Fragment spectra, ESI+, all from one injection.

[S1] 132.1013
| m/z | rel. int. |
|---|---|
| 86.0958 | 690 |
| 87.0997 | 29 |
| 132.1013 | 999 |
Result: C6H14NO2+; most likely C6H13NO2 as [M+H]+. No structure assigned. Class: Carboxylic acids and derivatives. This scan alone may not settle the call. Confidence 0.92. Retention 0.4 min.
Possible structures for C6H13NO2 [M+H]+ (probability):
Leucine, CC(C)CC(N)C(=O)O: 0.45
2-(propylamino)propanoic acid, CCCNC(C)C(=O)O: 0.04
2-(propan-2-ylamino)propanoic acid, CC(C)NC(C)C(=O)O: 0.03
something else: 0.48
Peak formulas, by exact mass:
86.0958 = C5H12N+ loss of CH2O2
132.1013 = C6H14NO2+ (precursor)

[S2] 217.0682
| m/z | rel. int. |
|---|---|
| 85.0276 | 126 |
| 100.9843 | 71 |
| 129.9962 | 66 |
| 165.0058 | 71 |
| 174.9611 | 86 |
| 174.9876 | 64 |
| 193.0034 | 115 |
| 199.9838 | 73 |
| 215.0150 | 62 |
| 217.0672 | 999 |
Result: Ion formula probably C7H14NaO6+. This spectrum alone may not be enough to confirm it. Retention 0.3 min.

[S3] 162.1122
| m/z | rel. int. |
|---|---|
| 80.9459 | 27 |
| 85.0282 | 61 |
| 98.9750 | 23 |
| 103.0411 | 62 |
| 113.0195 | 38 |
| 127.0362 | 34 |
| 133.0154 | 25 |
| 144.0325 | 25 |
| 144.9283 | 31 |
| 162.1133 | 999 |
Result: Ion formula probably C7H16NO3+. Retention 0.3 min.

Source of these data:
Species: Mus musculus
Acquired on: Bruker impact HD (Q-TOF)
Preparation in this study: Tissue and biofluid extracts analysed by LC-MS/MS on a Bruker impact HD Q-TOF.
Sample metadata: time: embryonic day 17.5
Dataset: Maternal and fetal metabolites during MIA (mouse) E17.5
Tags: Microbiome, pregnancy, fetomaternal
